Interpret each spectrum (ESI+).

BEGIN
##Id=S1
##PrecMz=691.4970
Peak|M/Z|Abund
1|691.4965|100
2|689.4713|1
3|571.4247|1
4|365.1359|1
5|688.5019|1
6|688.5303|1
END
Best ion formula, uncertain: C35H72NaO11+. Another ion of the same compound would help confirm this. It comes off at 5.4 min.

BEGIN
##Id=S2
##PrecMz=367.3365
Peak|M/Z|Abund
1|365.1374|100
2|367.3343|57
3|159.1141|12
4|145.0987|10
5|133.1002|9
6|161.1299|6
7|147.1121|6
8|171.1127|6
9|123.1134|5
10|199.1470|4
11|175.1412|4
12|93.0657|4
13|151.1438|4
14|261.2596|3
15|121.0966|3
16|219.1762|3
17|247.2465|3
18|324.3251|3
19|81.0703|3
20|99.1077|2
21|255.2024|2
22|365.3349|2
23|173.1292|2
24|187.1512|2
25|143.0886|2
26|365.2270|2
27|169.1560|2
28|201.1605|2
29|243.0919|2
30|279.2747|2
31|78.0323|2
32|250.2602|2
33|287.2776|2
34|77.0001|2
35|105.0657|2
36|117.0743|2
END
Best ion formula, uncertain: C27H43+. A better scan would help confirm this. Much of the strong signal is not assigned to this ion. It comes off at 5.7 min.

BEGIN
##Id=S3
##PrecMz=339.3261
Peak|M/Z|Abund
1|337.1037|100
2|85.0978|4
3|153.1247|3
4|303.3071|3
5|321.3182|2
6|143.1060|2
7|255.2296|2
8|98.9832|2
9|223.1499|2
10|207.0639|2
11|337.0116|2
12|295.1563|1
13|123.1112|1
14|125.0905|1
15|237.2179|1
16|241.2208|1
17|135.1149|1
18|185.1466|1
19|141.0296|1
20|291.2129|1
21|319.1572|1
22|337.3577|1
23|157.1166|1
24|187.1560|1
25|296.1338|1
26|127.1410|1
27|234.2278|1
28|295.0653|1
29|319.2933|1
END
Composition C22H43O2+; not identified further. A better scan would help confirm this. Much of the strong signal is not assigned to this ion. It comes off at 5.4 min.

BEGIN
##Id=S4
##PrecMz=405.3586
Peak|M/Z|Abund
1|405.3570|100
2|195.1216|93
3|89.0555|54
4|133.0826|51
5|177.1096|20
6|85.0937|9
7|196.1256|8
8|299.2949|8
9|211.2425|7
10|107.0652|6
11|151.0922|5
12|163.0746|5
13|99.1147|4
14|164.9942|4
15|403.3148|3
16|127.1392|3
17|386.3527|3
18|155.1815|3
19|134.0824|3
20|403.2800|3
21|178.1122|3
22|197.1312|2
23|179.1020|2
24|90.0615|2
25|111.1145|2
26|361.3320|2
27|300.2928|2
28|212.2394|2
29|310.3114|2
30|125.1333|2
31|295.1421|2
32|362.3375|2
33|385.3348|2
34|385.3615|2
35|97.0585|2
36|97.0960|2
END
Likely formula C23H48O5 ([M+H]+, ion C23H49O5+). Likely class: Organooxygen compounds. A better scan would help confirm this. Confidence 0.89. It comes off at 5.5 min.
Peak assignments: 99.1147 C7H15+ | 195.1216 C8H19O5+ | 211.2425 C15H31+ | 299.2949 C19H39O2+ | 405.3570 C23H49O5+ precursor
Chance of each structure for C23H48O5 [M+H]+: 2-[2-[2-(2-pentadecoxyethoxy)ethoxy]ethoxy]ethanol, CCCCCCCCCCCCCCCOCCOCCOCCOCCO: 0.30 | none of these: 0.70

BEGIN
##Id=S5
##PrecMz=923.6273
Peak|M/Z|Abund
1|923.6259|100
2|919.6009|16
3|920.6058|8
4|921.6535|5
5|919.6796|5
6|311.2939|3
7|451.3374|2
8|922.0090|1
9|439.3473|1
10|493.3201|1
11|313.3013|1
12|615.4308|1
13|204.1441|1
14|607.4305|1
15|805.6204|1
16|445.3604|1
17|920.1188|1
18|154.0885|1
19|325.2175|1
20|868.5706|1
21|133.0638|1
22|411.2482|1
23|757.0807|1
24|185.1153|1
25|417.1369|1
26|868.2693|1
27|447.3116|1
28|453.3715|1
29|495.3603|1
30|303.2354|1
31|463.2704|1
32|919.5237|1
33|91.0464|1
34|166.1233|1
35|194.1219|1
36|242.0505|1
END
Best ion formula, uncertain: C46H92NaO16+. A better scan would help confirm this. It comes off at 5.7 min.

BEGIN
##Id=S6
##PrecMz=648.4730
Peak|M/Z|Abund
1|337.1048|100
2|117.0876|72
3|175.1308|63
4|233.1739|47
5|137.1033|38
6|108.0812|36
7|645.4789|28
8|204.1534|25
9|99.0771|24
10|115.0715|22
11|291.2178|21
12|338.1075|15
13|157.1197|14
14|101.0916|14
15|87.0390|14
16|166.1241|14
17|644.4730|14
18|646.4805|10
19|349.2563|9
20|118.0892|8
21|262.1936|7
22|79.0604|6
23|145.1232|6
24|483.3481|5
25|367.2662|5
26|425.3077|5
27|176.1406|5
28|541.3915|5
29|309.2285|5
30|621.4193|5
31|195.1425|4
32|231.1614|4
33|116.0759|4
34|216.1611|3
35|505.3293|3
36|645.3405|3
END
By mass alone: 145.1232 C8H17O2+, 108.0812 C7H10N+. Formula: undetermined. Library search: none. It comes off at 5.7 min.

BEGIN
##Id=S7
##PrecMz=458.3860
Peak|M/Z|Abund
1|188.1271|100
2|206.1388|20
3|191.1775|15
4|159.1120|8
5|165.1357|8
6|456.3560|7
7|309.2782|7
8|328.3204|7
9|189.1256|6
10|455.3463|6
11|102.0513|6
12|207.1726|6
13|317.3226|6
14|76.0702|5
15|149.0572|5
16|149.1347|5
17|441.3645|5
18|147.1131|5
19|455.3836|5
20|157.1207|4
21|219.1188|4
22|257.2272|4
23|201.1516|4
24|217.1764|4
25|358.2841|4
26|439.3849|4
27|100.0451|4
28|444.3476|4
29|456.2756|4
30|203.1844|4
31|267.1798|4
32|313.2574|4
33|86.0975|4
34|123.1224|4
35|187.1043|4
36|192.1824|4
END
Best ion formula, uncertain: C26H52NO5+. A better scan would help confirm this. Confidence 0.70. It comes off at 5.6 min.
Peak assignments: 157.1207 C9H17O2+ | 188.1271 C9H18NO3+ | 189.1256 C13H17O+ | 191.1775 C14H23+ | 206.1388 C9H20NO4+ | 207.1726 C14H23O+ | 309.2782 C20H37O2+ | 328.3204 C20H42NO2+

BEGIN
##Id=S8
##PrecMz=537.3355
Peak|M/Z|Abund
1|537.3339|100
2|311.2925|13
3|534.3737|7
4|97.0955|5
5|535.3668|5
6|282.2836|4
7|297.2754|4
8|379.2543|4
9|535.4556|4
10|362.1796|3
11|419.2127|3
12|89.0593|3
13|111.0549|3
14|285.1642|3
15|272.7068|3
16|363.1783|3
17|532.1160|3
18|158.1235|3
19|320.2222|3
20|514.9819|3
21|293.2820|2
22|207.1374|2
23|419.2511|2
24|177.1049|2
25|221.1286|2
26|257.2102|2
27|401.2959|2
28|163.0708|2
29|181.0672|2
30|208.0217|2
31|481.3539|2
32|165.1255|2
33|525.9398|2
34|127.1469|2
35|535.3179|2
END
By mass alone: 127.1469 C9H19+, 89.0593 C4H9O2+. Commonly read as 89.0593 (polyethylene glycol unit), though other structures fit. Formula: undetermined. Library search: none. It comes off at 5.6 min.

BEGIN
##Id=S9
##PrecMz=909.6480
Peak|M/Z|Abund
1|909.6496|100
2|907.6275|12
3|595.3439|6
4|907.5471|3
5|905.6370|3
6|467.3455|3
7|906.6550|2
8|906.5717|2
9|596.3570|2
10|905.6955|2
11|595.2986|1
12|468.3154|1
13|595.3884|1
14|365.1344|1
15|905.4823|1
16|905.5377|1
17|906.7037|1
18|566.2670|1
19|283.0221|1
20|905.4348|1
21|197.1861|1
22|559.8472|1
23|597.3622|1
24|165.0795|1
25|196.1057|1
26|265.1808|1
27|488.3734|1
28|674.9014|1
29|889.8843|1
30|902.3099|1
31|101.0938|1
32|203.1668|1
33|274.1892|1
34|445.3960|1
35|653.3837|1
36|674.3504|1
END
Best ion formula, uncertain: C46H94NaO15+. Another ion of the same compound would help confirm this. It comes off at 5.6 min.

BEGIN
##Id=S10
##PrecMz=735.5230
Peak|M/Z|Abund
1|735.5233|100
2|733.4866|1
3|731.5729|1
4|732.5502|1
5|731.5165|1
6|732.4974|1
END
Best ion formula, uncertain: C37H76NaO12+. Another ion of the same compound would help confirm this. It comes off at 5.4 min.

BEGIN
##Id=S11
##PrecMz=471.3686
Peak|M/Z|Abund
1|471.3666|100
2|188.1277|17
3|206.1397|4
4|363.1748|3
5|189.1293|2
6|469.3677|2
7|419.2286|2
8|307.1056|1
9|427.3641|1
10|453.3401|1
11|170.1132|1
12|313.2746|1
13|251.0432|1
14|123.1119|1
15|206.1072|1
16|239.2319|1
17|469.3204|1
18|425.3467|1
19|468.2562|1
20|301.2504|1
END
Best ion formula, uncertain: C25H52NaO6+. Another ion of the same compound would help confirm this. It comes off at 5.5 min.

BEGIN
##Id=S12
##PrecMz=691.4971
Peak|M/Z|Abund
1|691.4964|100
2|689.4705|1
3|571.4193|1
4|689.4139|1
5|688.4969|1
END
Best ion formula, uncertain: C35H72NaO11+. Another ion of the same compound would help confirm this. It comes off at 5.4 min.

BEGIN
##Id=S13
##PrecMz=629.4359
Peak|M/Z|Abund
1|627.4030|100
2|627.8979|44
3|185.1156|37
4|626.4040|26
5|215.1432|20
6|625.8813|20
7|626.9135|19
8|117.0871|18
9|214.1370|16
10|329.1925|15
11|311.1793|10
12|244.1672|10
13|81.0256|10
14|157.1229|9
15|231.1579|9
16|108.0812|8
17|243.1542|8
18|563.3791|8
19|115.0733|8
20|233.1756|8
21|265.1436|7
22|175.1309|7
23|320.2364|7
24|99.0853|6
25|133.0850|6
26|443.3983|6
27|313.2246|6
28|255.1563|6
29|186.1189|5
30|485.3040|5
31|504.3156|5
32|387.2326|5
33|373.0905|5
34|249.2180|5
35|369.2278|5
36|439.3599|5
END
By mass alone: 157.1229 C9H17O2+, 108.0812 C7H10N+. Formula: undetermined. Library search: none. It comes off at 5.6 min.

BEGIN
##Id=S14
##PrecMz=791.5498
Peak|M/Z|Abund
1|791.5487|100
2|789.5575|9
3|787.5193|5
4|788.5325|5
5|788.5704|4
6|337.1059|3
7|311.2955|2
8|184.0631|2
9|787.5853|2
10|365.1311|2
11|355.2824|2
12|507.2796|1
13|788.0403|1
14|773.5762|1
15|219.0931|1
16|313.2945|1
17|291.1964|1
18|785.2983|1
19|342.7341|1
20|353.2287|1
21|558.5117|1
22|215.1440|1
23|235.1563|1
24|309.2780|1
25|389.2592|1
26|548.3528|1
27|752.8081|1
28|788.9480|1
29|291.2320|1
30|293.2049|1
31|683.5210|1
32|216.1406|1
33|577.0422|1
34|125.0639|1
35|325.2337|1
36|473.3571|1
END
Best ion formula, uncertain: C44H81NaO8P+. Another ion of the same compound would help confirm this. It comes off at 5.7 min.

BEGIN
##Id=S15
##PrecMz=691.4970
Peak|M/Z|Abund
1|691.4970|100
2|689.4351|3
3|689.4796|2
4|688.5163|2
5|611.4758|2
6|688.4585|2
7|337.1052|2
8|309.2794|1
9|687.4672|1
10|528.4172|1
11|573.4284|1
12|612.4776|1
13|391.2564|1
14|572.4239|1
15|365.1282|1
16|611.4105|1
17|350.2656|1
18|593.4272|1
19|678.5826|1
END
Best ion formula, uncertain: C35H72NaO11+. Another ion of the same compound would help confirm this. It comes off at 5.5 min.

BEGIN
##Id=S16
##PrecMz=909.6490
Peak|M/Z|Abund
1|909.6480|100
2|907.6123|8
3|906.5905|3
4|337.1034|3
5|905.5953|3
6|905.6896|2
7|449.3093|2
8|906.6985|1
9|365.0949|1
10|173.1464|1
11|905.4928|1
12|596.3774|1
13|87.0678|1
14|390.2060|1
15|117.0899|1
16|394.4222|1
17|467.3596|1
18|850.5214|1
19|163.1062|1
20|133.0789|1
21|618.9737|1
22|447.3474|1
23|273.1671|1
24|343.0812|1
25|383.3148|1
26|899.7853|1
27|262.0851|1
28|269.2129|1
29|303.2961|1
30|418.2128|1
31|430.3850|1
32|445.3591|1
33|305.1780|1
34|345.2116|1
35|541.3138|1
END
Best ion formula, uncertain: C46H94NaO15+. Another ion of the same compound would help confirm this. It comes off at 5.6 min.

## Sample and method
Organism or sample type: Homo sapiens
Mass spectrometer: maXis
Study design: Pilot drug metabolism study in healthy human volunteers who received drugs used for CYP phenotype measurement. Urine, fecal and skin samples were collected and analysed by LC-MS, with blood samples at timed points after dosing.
Run details: material: skin; clinical group: healthy
Study: DrugMetabolism
Accession: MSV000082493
